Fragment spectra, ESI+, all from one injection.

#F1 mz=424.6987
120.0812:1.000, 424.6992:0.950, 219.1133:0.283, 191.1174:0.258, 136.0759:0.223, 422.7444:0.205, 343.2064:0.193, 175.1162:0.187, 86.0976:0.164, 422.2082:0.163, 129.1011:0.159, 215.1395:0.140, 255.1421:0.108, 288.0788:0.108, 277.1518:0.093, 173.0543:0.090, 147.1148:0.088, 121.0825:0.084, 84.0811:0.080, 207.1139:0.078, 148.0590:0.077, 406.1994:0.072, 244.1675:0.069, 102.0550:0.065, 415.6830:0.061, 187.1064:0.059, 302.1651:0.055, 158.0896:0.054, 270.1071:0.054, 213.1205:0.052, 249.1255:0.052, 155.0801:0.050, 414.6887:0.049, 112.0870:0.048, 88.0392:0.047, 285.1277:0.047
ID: Small ions: 136.0759 C8H10NO+, 120.0812 C8H10N+, 102.0550 C4H8NO2+, 84.0811 C5H10N+. Possible markers: 136.0759 (tyrosine immonium), 120.0812 (phenylalanine immonium). No confident formula. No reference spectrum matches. tR 2.1 min.

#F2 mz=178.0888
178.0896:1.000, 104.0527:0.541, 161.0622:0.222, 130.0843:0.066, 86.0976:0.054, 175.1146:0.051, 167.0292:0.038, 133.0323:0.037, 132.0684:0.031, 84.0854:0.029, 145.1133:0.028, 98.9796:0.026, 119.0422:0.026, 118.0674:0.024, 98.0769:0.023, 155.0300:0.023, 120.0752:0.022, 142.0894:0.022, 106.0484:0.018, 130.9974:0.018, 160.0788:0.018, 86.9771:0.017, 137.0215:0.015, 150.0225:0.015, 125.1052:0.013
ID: C7H16NO2S+; most likely C7H15NO2S as [M+H]+. No structure assigned. A better scan would help confirm this. tR 1.9 min.
Chance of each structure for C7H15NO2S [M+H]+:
  Methionine ethyl ester, CCOC(=O)C(N)CCSC, p=0.40
  something else, p=0.60
Assigned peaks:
  178.0896: C7H16NO2S+ precursor
  161.0622: C7H13O2S+ (NH3 lost)
  133.0323: C5H9O2S+ (C2H7N lost)
  118.0674: C5H12NS+ (C2H4O2 lost)
  104.0527: C4H10NS+ (C3H6O2 lost)

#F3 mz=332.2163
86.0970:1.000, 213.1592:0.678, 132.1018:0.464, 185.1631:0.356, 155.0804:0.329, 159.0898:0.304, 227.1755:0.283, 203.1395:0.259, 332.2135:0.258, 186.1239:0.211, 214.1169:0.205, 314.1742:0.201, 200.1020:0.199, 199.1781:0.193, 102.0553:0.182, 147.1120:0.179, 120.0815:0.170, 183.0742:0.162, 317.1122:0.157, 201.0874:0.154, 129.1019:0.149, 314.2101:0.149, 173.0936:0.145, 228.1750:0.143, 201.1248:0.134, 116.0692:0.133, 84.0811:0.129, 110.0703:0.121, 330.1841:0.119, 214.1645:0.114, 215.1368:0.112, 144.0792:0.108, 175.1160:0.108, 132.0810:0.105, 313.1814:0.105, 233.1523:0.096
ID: C15H30N3O5+; most likely C15H29N3O5 as [M+H]+. No structure assigned. tR 1.9 min.
Assigned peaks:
  332.2135: C15H30N3O5+ precursor
  227.1755: C12H23N2O2+ (C3H7NO3 lost)
  213.1592: C11H21N2O2+ (C4H9NO3 lost)
  203.1395: C9H19N2O3+ (C6H11NO2 lost)
  201.1248: C12H15N3+•
  201.0874: C8H13N2O4+ (C7H17NO lost)
  200.1020: C8H14N3O3+ (C7H16O2 lost)
  186.1239: C8H16N3O2+ (C7H14O3 lost)
  173.0936: C10H11N3+•
  155.0804: C7H11N2O2+ (C8H19NO3 lost)
  147.1120: C6H15N2O2+ (C9H15NO3 lost)
  132.1018: C6H14NO2+
  132.0810: C9H10N+
  129.1019: C6H13N2O+
  120.0815: C8H10N+
  110.0703: C5H8N3+
  102.0553: C4H8NO2+
  86.0970: C5H12N+
  84.0811: C5H10N+

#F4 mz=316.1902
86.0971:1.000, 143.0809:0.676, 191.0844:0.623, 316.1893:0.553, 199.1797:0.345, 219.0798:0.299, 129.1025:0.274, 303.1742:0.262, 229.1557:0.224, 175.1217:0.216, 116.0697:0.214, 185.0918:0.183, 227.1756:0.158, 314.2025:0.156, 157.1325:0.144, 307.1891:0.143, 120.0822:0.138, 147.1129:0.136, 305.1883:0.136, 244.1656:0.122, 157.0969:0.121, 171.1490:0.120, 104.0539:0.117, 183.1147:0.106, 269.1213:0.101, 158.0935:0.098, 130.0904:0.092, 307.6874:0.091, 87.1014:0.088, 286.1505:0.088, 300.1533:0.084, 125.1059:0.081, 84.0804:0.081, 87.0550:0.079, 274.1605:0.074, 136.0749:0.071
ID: Ion formula probably C19H26NO3+. Much of the strong signal is not assigned to this ion. tR 2.0 min.

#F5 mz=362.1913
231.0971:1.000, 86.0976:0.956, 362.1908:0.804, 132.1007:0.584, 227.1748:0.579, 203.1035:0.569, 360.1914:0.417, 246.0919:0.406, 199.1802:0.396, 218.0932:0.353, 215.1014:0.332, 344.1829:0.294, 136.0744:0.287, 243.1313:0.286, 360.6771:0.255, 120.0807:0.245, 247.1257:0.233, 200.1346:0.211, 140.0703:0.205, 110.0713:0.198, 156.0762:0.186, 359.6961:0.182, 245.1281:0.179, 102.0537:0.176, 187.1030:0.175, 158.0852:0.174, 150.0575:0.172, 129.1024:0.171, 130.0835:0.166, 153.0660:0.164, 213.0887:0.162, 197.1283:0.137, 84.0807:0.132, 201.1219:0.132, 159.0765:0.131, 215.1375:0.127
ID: C15H28N3O7+; most likely C15H27N3O7 as [M+H]+. No structure assigned. A better scan would help confirm this. tR 2.0 min.
Assigned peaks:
  362.1908: C15H28N3O7+ precursor
  344.1829: C15H26N3O6+ (H2O lost)
  245.1281: C14H17N2O2+ (CH11NO5 lost)
  231.0971: C9H15N2O5+ (C6H13NO2 lost)
  227.1748: C12H23N2O2+ (C3H5NO5 lost)
  218.0932: C13H14O3+•
  215.1375: C10H19N2O3+ (C5H9NO4 lost)
  215.1014: C9H15N2O4+ (C6H13NO3 lost)
  213.0887: C12H11N3O+•
  201.1219: C9H17N2O3+ (C6H11NO4 lost)
  199.1802: C11H23N2O+ (C4H5NO6 lost)
  197.1283: C10H17N2O2+ (C5H11NO5 lost)
  159.0765: C6H11N2O3+
  156.0762: C6H10N3O2+
  153.0660: C7H9N2O2+
  140.0703: C7H10NO2+
  136.0744: C8H10NO+
  132.1007: C6H14NO2+
  129.1024: C6H13N2O+
  120.0807: C8H10N+
  110.0713: C5H8N3+
  84.0807: C5H10N+

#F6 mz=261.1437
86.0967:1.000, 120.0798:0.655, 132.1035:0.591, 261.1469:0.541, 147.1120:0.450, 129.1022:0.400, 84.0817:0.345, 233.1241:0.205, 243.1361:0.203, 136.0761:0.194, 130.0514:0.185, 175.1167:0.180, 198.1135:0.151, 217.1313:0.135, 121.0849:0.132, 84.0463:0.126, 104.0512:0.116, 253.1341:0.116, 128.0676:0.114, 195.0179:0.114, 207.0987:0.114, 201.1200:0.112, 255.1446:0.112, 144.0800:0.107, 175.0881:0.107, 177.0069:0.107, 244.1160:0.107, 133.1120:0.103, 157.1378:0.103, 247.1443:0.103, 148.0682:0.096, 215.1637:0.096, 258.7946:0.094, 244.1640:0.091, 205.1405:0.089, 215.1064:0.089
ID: Losses from the precursor: C5H8O4 to 129.1022. Small ions: 147.1120 C6H15N2O2+, 129.1022 C6H13N2O+, 86.0967 C5H12N+. Possible markers: 86.0967 (leucine or isoleucine immonium). No confident formula. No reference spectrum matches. tR 2.0 min.

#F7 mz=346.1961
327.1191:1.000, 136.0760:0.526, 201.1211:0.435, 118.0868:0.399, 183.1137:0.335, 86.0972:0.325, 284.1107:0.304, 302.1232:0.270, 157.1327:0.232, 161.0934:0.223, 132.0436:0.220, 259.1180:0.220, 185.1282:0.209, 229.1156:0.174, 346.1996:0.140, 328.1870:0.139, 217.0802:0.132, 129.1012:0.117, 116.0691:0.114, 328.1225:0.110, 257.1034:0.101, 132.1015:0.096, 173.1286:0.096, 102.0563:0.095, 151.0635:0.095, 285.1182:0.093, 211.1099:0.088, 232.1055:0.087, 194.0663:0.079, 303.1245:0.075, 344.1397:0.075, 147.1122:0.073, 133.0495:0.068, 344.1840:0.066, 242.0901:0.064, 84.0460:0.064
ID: Ion formula probably C15H28N3O6+. A better scan would help confirm this. tR 2.0 min.

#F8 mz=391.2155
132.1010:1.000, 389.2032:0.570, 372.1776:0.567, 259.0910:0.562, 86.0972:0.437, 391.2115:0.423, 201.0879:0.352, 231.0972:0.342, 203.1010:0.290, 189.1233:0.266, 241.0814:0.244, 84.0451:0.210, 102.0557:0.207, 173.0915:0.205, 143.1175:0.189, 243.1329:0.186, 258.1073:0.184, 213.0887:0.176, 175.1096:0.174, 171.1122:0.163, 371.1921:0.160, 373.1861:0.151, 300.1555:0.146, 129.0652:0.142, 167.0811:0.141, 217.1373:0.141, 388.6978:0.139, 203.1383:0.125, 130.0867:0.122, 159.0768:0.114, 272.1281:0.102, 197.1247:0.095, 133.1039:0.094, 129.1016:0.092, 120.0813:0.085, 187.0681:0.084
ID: Small ions: 173.0915 C7H13N2O3+, 130.0867 C6H12NO2+, 129.0652 C5H9N2O2+, 120.0813 C8H10N+, 84.0451 C4H6NO+. Possible markers: 84.0451 (glutamate or glutamine fragment). No confident formula. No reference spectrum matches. tR 2.0 min.

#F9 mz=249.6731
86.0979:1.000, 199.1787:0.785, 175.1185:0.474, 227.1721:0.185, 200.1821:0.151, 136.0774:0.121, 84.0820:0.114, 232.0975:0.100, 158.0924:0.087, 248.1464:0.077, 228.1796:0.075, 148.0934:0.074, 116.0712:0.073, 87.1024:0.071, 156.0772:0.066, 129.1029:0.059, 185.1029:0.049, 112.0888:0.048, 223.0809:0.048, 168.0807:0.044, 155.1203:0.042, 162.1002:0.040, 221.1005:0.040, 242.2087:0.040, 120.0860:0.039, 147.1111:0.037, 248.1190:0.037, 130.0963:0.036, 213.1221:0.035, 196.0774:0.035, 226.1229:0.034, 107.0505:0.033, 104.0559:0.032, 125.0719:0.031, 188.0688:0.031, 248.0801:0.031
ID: No confident formula. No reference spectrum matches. tR 2.0 min.

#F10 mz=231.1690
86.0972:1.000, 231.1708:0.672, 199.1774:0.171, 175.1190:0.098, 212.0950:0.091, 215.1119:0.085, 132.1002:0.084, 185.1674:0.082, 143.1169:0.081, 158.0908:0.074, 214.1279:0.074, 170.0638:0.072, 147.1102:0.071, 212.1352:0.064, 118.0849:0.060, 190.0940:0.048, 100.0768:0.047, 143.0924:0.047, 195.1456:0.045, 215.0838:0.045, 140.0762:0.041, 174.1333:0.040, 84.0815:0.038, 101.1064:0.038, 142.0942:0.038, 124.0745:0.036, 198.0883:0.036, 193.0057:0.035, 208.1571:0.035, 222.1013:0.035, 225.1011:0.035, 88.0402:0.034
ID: Ion formula probably C11H23N2O3+. tR 2.1 min.
Assigned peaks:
  231.1708: C11H23N2O3+ precursor
  143.1169: C7H15N2O+ (C4H8O2 lost)
  86.0972: C5H12N+ (C6H11NO3 lost)

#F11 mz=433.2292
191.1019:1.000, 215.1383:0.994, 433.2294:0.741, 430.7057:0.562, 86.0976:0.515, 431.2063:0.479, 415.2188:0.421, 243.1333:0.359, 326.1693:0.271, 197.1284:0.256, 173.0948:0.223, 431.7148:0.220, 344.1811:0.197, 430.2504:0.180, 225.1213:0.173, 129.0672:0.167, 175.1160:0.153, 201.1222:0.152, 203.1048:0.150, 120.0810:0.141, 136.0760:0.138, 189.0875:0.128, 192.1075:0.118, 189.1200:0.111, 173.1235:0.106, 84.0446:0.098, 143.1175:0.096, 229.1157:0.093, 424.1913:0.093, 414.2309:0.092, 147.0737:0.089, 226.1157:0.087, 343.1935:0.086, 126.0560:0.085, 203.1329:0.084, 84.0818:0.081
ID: Ion formula probably C18H33N4O8+. tR 2.0 min.
Assigned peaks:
  433.2294: C18H33N4O8+ precursor
  415.2188: C18H31N4O7+ (H2O lost)
  344.1811: C15H26N3O6+ (C3H7NO2 lost)
  326.1693: C15H24N3O5+ (C3H9NO3 lost)
  243.1333: C11H19N2O4+ (C7H14N2O4 lost)
  215.1383: C10H19N2O3+
  203.1048: C11H13N3O+•
  201.1222: C9H17N2O3+
  197.1284: C10H17N2O2+
  191.1019: C7H15N2O4+
  189.0875: C7H13N2O4+
  143.1175: C7H15N2O+
  136.0760: C8H10NO+
  120.0810: C8H10N+
  84.0446: C4H6NO+

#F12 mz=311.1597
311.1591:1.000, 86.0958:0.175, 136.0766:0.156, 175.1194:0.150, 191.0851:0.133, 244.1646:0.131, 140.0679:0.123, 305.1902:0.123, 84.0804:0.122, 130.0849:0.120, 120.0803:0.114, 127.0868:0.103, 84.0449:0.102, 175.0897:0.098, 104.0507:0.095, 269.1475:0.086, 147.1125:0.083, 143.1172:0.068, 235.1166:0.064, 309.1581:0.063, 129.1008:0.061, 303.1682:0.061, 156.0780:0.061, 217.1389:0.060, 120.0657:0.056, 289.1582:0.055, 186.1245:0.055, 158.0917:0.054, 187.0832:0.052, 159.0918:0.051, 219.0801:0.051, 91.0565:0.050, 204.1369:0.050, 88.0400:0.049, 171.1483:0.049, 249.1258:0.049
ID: Ion formula probably C15H23N2O5+. This spectrum alone may not be enough to confirm it. tR 2.0 min.

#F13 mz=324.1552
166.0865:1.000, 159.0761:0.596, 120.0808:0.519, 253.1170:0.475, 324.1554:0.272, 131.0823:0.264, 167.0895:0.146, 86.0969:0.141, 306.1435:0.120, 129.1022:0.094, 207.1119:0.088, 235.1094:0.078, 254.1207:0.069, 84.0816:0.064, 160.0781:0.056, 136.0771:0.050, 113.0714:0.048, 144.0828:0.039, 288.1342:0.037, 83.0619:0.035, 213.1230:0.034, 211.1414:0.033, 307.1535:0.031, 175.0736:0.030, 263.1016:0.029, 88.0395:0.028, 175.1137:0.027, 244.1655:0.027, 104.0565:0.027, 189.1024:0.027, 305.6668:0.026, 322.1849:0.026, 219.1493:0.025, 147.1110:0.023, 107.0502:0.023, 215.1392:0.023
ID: Likely Ala-Ser-Phe, CC(N)C(=O)NC(CO)C(=O)NC(Cc1ccccc1)C(=O)O or a close isomer (C15H21N3O5, [M+H]+). tR 2.1 min.
Chance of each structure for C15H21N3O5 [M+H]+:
  Ala-Ser-Phe, CC(N)C(=O)NC(CO)C(=O)NC(Cc1ccccc1)C(=O)O, p=0.74
  something else, p=0.26
Assigned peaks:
  324.1554: C15H22N3O5+ precursor
  306.1435: C15H20N3O4+ (H2O lost)
  253.1170: C12H17N2O4+ (C3H5NO lost)
  207.1119: C11H15N2O2+ (C4H7NO3 lost)
  166.0865: C9H12NO2+ (C6H10N2O3 lost)
  159.0761: C6H11N2O3+ (C9H11NO2 lost)
  129.1022: C6H13N2O+ (C9H9NO4 lost)
  120.0808: C8H10N+
  113.0714: C5H9N2O+
  86.0969: C5H12N+
  84.0816: C5H10N+

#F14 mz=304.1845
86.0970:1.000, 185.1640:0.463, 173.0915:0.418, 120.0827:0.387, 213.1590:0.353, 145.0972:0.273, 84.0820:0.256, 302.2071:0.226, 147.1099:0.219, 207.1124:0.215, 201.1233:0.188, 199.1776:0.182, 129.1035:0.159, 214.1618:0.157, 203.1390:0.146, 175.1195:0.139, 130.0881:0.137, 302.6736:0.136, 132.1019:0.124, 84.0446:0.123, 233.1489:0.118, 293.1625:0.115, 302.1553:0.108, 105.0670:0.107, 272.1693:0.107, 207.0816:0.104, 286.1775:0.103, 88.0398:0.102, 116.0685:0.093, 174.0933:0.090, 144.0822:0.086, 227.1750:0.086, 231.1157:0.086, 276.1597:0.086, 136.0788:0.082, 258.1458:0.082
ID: C13H26N3O5+; most likely C13H25N3O5 as [M+H]+. No structure assigned. A better scan would help confirm this. tR 2.0 min.
Assigned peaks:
  233.1489: C10H21N2O4+ (C3H5NO lost)
  227.1750: C12H23N2O2+ (CH3NO3 lost)
  213.1590: C11H21N2O2+ (C2H5NO3 lost)
  207.1124: C11H15N2O2+ (C2H11NO3 lost)
  203.1390: C9H19N2O3+ (C4H7NO2 lost)
  201.1233: C9H17N2O3+ (C4H9NO2 lost)
  185.1640: C10H21N2O+ (C3H5NO4 lost)
  173.0915: C7H13N2O3+ (C6H13NO2 lost)
  145.0972: C6H13N2O2+ (C7H13NO3 lost)
  132.1019: C6H14NO2+ (C7H12N2O3 lost)
  88.0398: C3H6NO2+
  86.0970: C5H12N+
  84.0446: C4H6NO+

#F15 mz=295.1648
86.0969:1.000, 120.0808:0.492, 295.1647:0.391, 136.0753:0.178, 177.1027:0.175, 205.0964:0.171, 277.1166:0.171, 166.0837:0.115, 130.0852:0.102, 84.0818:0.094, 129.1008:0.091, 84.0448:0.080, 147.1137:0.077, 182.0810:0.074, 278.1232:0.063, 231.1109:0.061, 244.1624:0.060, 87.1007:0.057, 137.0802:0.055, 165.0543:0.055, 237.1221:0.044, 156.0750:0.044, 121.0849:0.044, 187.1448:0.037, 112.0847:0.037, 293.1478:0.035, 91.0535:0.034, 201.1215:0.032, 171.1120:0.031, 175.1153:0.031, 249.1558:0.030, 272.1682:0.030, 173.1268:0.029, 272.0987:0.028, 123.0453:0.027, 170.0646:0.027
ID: Likely H-Leu-Tyr-OH, CC(C)CC(N)C(=O)NC(Cc1ccc(O)cc1)C(=O)O or a close isomer (C15H22N2O4, [M+H]+). tR 2.0 min.
Chance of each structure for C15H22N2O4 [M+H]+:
  H-Leu-Tyr-OH, CC(C)CC(N)C(=O)NC(Cc1ccc(O)cc1)C(=O)O, p=0.19
  Ile-Tyr, CCC(C)C(N)C(=O)NC(Cc1ccc(O)cc1)C(=O)O, p=0.10
  something else, p=0.71
Assigned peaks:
  295.1647: C15H23N2O4+ precursor
  237.1221: C12H17N2O3+ (C3H6O lost)
  205.0964: C11H13N2O2+ (C4H10O2 lost)
  182.0810: C9H12NO3+ (C6H11NO lost)
  177.1027: C10H13N2O+ (C5H10O3 lost)
  165.0543: C9H9O3+ (C6H14N2O lost)
  136.0753: C8H10NO+ (C7H13NO3 lost)
  130.0852: C6H12NO2+ (C9H11NO2 lost)
  120.0808: C8H10N+ (C7H13NO4 lost)
  86.0969: C5H12N+
  84.0448: C4H6NO+

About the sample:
Species: Mus musculus
Acquired on: maXis
Preparation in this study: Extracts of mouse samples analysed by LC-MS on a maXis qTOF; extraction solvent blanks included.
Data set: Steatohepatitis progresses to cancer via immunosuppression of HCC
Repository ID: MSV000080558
